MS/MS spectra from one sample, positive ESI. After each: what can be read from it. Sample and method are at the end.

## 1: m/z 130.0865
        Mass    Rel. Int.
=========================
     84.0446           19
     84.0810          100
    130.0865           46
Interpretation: Tentatively Pipecolic acid, O=C(O)C1CCCCN1 (C6H11NO2, [M+H]+). It comes off at 19 s.
Fragment ions: 84.0446 C4H6NO+ | 84.0810 C5H10N+ | 130.0865 precursor
Chance of each structure for C6H11NO2 [M+H]+: 61% Pipecolic acid, O=C(O)C1CCCCN1 | 39% not listed

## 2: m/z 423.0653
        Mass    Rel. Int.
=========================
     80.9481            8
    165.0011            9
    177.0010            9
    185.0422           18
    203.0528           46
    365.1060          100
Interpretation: Likely metal adduct ion. It comes off at 21 s.

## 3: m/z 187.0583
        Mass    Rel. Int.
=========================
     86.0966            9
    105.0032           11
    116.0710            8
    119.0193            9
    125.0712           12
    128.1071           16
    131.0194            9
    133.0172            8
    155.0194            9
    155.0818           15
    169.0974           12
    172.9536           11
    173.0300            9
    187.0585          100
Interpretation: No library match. No confident formula. It comes off at 21 s.

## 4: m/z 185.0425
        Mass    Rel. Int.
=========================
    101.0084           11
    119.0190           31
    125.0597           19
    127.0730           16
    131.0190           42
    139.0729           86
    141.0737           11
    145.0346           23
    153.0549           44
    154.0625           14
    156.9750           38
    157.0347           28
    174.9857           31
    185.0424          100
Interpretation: Composition C6H10NaO5+; not identified further. This ion alone may not settle the call. Much of the strong signal is not assigned to this ion. It comes off at 21 s.

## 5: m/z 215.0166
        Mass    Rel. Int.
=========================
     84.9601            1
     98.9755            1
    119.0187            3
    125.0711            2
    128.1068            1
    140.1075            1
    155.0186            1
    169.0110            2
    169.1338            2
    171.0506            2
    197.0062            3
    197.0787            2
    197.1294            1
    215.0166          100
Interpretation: Ion formula probably C6H8NaO7+. It comes off at 23 s.

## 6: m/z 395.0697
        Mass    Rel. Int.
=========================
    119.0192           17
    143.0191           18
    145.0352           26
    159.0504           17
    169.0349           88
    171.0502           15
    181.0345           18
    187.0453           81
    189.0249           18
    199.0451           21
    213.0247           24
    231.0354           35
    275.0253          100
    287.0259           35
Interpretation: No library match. Formula candidates: C14H16N2NaO10+ (96% of fragment height). It comes off at 23 s.

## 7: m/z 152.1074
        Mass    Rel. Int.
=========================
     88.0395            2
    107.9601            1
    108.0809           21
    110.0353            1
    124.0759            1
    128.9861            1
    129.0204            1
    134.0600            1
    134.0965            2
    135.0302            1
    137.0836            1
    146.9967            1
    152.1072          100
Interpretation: Likely formula C9H13NO ([M+H]+, ion C9H14NO+). It comes off at 24 s.
Fragment ions: 108.0809 C7H10N+ | 124.0759 C7H10NO+ | 134.0965 C9H12N+ | 152.1072 precursor

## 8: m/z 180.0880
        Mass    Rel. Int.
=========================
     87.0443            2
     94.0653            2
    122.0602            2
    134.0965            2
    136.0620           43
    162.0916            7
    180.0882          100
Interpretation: Ion formula probably C7H10N5O+. It comes off at 24 s.
Fragment ions: 136.0620 C5H6N5+ | 180.0882 precursor
Chance of each structure for C7H9N5O [M+H]+: 29% 2-(6-aminopurin-9-yl)ethanol, Nc1ncnc2c1ncn2CCO | 11% 2-(6-imino-7H-purin-1-yl)ethanol, N=c1c2[nH]cnc2ncn1CCO | 60% not listed

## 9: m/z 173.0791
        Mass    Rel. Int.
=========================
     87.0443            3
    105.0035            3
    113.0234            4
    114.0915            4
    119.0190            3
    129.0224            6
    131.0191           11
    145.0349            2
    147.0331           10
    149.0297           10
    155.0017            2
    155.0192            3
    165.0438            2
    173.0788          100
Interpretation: Ion formula probably C6H14NaO4+. This ion alone may not settle the call. It comes off at 26 s.

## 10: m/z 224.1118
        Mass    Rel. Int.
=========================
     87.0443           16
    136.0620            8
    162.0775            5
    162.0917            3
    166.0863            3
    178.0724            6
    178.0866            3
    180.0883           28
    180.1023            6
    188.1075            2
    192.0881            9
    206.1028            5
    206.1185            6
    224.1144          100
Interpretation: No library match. No confident formula. By mass alone: 87.0443 C4H7O2+. It comes off at 27 s.

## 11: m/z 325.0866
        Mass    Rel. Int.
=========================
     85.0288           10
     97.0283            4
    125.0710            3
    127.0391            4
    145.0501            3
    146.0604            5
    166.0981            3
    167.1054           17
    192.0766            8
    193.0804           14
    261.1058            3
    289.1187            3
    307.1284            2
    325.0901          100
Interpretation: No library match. No confident formula. By mass alone: 127.0391 C6H7O3+, 125.0710 C6H9N2O+, 85.0288 C4H5O2+. It comes off at 27 s.

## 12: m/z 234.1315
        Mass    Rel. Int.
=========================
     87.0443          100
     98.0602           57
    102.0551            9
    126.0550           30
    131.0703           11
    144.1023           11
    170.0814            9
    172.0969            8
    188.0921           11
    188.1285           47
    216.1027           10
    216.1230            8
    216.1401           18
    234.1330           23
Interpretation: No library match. No confident formula. It comes off at 27 s.

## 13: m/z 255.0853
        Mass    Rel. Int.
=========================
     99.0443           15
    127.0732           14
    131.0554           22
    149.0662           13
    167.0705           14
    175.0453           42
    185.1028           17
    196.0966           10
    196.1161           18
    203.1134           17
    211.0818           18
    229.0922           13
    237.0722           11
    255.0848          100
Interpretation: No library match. No confident formula. By mass alone: 99.0443 C5H7O2+. It comes off at 28 s.

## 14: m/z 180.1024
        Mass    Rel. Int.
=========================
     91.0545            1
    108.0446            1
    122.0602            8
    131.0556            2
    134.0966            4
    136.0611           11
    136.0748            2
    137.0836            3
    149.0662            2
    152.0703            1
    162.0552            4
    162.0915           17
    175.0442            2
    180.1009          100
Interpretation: Likely formula C10H13NO2 ([M+H]+, ion C10H14NO2+). It comes off at 31 s.
Fragment ions: 91.0545 C7H7+ | 108.0446 C6H6NO+ | 122.0602 C7H8NO+ | 134.0966 C9H12N+ | 137.0836 C8H11NO+• | 152.0703 C8H10NO2+ | 162.0915 C10H12NO+ | 180.1009 precursor
Chance of each structure for C10H13NO2 [M+H]+: 6% Maltoxazine, O=C1CCC2=C1N1CCCC1OC2 | 4% CC(O)=C1CC(=O)C2=C1CCCN2 | 90% not listed

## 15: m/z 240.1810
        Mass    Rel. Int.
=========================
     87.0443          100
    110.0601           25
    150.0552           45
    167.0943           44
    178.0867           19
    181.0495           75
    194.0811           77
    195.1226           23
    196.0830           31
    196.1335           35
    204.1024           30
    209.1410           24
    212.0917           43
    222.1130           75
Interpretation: Composition C10H26NO5+; not identified further. A better scan would help confirm this. It comes off at 31 s.

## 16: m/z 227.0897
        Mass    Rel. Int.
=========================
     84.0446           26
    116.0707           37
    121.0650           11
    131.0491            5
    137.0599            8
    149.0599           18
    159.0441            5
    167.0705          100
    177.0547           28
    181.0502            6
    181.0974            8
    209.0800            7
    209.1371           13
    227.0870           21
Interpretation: Ion formula probably C9H16NaO5+. It comes off at 32 s.
Fragment ions: 121.0650 C8H9O+ | 131.0491 C9H7O+ | 137.0599 C8H9O2+ | 149.0599 C9H9O2+ | 167.0705 C9H11O3+ | 227.0870 precursor

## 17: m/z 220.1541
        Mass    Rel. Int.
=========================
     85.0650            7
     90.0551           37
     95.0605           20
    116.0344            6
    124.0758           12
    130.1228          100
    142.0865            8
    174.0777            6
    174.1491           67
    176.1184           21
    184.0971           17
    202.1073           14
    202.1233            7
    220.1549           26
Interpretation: Likely formula C10H21NO4 ([M+H]+, ion C10H22NO4+). Class: Carboxylic acids and derivatives. It comes off at 32 s.
Fragment ions: 85.0650 C5H9O+ | 90.0551 C3H8NO2+ | 116.0344 C4H6NO3+ | 124.0758 C7H10NO+ | 130.1228 C7H16NO+ | 142.0865 C7H12NO2+ | 174.1491 C9H20NO2+ | 220.1549 precursor
Chance of each structure for C10H21NO4 [M+H]+: 13% CC(C)CC(C(=O)O)N(CCO)CCO (in silico) | 4% CCC(C)C(C(=O)O)N(CCO)CCO (in silico) | 83% not listed

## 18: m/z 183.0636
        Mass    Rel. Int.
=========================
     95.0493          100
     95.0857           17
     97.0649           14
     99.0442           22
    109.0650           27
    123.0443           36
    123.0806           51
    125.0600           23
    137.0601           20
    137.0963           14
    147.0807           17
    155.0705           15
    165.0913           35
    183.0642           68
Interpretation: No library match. No confident formula. By mass alone: 155.0705 C8H11O3+, 125.0600 C7H9O2+, 123.0806 C8H11O+, 123.0443 C7H7O2+, 109.0650 C7H9O+, 99.0442 C5H7O2+, 97.0649 C6H9O+, 95.0857 C7H11+, 95.0493 C6H7O+. It comes off at 32 s.

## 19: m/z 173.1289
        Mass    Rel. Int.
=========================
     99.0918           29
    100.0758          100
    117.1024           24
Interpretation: Tentatively N-[2-(propanoylamino)ethyl]propanamide, CCC(=O)NCCNC(=O)CC (C8H16N2O2, [M+H]+). Class: Carboxylic acids and derivatives. It comes off at 34 s.
Fragment ions: 99.0918 C5H11N2+ | 100.0758 C5H10NO+ | 117.1024 C5H13N2O+
Chance of each structure for C8H16N2O2 [M+H]+: 53% N-[2-(propanoylamino)ethyl]propanamide, CCC(=O)NCCNC(=O)CC | 47% not listed

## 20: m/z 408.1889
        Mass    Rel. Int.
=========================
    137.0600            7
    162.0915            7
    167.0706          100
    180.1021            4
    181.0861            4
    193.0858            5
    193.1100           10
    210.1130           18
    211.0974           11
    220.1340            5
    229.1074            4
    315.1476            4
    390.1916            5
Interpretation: Ion formula probably C17H30NO10+. It comes off at 34 s.
Fragment ions: 137.0600 C8H9O2+ | 162.0915 C10H12NO+ | 167.0706 C9H11O3+ | 180.1021 C10H14NO2+ | 181.0861 C10H13O3+ | 193.0858 C11H13O3+ | 210.1130 C11H16NO3+ | 211.0974 C11H15O4+ | 220.1340 C13H18NO2+ | 229.1074 C11H17O5+
Chance of each structure for C17H26O10 [M+NH4]+: 21% COc1cc(CC(O)CO)cc(OC)c1OC1OC(CO)C(O)C(O)C1O | 79% not listed

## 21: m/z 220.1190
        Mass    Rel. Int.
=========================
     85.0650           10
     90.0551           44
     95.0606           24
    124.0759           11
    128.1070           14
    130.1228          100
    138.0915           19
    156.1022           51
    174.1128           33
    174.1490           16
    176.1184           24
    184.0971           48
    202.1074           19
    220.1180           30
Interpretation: Likely pantothenic acid, CC(C)(CO)C(O)C(=O)NCCC(=O)O or a close isomer (C9H17NO5, [M+H]+). It comes off at 35 s.
Fragment ions: 85.0650 C5H9O+ | 90.0551 C3H8NO2+ | 124.0759 C7H10NO+ | 128.1070 C7H14NO+ | 130.1228 C7H16NO+ | 138.0915 C8H12NO+ | 156.1022 C8H14NO2+ | 174.1128 C8H16NO3+ | 184.0971 C9H14NO3+ | 202.1074 C9H16NO4+ | 220.1180 precursor
Chance of each structure for C9H17NO5 [M+H]+: 47% pantothenic acid, CC(C)(CO)C(O)C(=O)NCCC(=O)O | 53% not listed

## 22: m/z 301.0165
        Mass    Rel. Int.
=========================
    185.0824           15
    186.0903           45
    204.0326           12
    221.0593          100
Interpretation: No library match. Formula candidates: C10H10ClN4O3S+ (95% of fragment height). Precursor loses SO3 to 221.0593. It comes off at 35 s.

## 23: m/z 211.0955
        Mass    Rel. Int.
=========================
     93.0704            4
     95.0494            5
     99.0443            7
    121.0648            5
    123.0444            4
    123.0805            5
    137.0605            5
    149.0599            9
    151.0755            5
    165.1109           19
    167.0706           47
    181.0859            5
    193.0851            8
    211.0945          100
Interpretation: Ion formula probably C9H16NaO4+. A better scan would help confirm this. It comes off at 36 s.

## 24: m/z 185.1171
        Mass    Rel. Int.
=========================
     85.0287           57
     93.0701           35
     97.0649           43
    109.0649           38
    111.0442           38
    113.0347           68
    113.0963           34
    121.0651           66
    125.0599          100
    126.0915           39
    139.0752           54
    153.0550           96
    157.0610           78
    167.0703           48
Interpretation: Likely formula C10H16O3 ([M+H]+, ion C10H17O3+). It comes off at 38 s.
Fragment ions: 85.0287 C4H5O2+ | 93.0701 C7H9+ | 97.0649 C6H9O+ | 109.0649 C7H9O+ | 111.0442 C6H7O2+ | 113.0963 C7H13O+ | 121.0651 C8H9O+ | 125.0599 C7H9O2+ | 139.0752 C8H11O2+

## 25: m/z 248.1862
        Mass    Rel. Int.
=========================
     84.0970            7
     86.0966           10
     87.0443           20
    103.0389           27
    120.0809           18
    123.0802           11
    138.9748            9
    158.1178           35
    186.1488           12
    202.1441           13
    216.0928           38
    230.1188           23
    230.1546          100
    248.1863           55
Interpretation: Composition C12H26NO4+; not identified further. A better scan would help confirm this. It comes off at 39 s.

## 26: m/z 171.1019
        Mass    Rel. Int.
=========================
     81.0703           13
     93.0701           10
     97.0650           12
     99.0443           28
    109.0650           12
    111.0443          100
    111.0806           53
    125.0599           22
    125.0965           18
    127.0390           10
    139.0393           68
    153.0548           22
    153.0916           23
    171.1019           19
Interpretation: Likely formula C9H14O3 ([M+H]+, ion C9H15O3+). It comes off at 41 s.
Fragment ions: 81.0703 C6H9+ | 93.0701 C7H9+ | 97.0650 C6H9O+ | 99.0443 C5H7O2+ | 109.0650 C7H9O+ | 111.0443 C6H7O2+ | 111.0806 C7H11O+ | 125.0599 C7H9O2+ | 125.0965 C8H13O+ | 127.0390 C6H7O3+ | 153.0916 C9H13O2+ | 171.1019 precursor

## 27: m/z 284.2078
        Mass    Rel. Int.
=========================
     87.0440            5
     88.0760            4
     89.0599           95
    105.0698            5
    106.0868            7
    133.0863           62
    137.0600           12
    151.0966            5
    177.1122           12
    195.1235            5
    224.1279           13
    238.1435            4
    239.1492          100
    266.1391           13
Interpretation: Tentatively 3,6,9,12,15-Pentaoxaheptadecan-1-ol, CCOCCOCCOCCOCCOCCO (C12H26O6, [M+NH4]+). Class: Organooxygen compounds. It comes off at 47 s.
Fragment ions: 87.0440 C4H7O2+ | 89.0599 C4H9O2+ | 105.0698 C8H9+ | 133.0863 C6H13O3+ | 137.0600 C8H9O2+ | 151.0966 C6H15O4+ | 195.1235 C8H19O5+ | 239.1492 C10H23O6+
Chance of each structure for C12H26O6 [M+NH4]+: 53% 3,6,9,12,15-Pentaoxaheptadecan-1-ol, CCOCCOCCOCCOCCOCCO | 47% not listed

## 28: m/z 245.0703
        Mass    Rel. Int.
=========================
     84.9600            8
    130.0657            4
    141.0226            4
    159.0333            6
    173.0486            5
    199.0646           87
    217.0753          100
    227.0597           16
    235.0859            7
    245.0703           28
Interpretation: Likely metal adduct ion. It comes off at 52 s.

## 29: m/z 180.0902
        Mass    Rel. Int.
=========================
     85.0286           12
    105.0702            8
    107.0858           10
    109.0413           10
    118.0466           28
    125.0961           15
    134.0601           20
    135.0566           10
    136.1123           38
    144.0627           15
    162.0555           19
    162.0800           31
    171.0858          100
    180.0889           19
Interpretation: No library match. No confident formula. Precursor loses H2O to 162.0800. By mass alone: 107.0858 C8H11+, 105.0702 C8H9+. It comes off at 53 s.

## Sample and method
Study organism: Homo sapiens
MS platform: Q Exactive
Study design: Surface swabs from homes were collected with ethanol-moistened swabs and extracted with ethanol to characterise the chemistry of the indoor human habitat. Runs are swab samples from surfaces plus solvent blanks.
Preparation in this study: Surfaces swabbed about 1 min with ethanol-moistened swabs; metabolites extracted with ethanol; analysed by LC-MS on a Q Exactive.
Setting: house
Material: surface swab
Extract: ethanol
Study: Homechem LCMS data
